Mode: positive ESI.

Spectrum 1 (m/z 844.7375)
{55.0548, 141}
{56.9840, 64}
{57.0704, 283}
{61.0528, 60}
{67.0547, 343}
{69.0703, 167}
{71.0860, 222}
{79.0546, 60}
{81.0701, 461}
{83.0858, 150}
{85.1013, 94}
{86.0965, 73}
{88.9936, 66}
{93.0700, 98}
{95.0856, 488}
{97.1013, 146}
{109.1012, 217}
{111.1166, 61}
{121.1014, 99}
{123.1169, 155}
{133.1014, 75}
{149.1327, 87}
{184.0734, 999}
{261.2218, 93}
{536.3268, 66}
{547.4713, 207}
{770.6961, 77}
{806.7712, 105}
By mass alone: 149.1327 C11H17+, 133.1014 C10H13+, 123.1169 C9H15+, 121.1014 C9H13+, 111.1166 C8H15+, 109.1012 C8H13+, 97.1013 C7H13+, 95.0856 C7H11+, 93.0700 C7H9+, 86.0965 C5H12N+, 85.1013 C6H13+, 83.0858 C6H11+, 81.0701 C6H9+, 79.0546 C6H7+, 71.0860 C5H11+, 69.0703 C5H9+, 67.0547 C5H7+, 57.0704 C4H9+. Elutes at 387 s.

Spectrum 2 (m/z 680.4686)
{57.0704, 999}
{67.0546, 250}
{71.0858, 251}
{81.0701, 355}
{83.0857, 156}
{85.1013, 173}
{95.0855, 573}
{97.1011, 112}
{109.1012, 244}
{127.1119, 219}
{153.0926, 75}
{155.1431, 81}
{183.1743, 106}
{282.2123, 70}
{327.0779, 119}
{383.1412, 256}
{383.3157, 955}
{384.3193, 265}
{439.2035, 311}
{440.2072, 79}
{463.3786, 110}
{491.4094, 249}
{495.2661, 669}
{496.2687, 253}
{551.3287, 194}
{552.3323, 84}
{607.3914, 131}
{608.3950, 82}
By mass alone: 155.1431 C10H19O+, 127.1119 C8H15O+, 109.1012 C8H13+, 97.1011 C7H13+, 95.0855 C7H11+, 85.1013 C6H13+, 83.0857 C6H11+, 81.0701 C6H9+, 71.0858 C5H11+, 67.0546 C5H7+, 57.0704 C4H9+. Elutes at 479 s.

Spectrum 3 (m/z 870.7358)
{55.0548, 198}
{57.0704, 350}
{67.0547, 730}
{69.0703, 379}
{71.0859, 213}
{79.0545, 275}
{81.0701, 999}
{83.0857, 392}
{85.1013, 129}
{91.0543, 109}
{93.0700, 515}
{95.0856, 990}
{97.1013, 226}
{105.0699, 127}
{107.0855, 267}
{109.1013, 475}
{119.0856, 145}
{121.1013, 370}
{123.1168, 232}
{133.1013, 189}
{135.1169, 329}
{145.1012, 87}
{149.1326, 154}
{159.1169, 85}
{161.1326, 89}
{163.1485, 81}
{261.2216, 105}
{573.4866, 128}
By mass alone: 163.1485 C12H19+, 161.1326 C12H17+, 159.1169 C12H15+, 149.1326 C11H17+, 145.1012 C11H13+, 135.1169 C10H15+, 133.1013 C10H13+, 123.1168 C9H15+, 121.1013 C9H13+, 119.0856 C9H11+, 109.1013 C8H13+, 107.0855 C8H11+, 105.0699 C8H9+, 97.1013 C7H13+, 95.0856 C7H11+, 93.0700 C7H9+, 91.0543 C7H7+, 85.1013 C6H13+, 83.0857 C6H11+, 81.0701 C6H9+, 79.0545 C6H7+, 71.0859 C5H11+, 69.0703 C5H9+, 67.0547 C5H7+, 57.0704 C4H9+. Elutes at 481 s.

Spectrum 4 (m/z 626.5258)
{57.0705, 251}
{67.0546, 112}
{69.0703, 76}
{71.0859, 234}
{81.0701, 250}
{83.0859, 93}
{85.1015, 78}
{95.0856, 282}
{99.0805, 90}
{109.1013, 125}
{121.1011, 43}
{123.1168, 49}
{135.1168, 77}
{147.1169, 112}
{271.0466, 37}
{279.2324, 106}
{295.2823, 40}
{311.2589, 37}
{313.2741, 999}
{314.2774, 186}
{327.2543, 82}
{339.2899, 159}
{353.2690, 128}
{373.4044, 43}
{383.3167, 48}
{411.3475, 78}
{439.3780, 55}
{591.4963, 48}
By mass alone: 147.1169 C11H15+, 135.1168 C10H15+, 109.1013 C8H13+, 99.0805 C6H11O+, 95.0856 C7H11+, 85.1015 C6H13+, 83.0859 C6H11+, 81.0701 C6H9+, 71.0859 C5H11+, 69.0703 C5H9+, 67.0546 C5H7+. Elutes at 482 s.

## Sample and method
Source: Homo sapiens
Acquired on: Q Exactive
Sample metadata: material: human milk
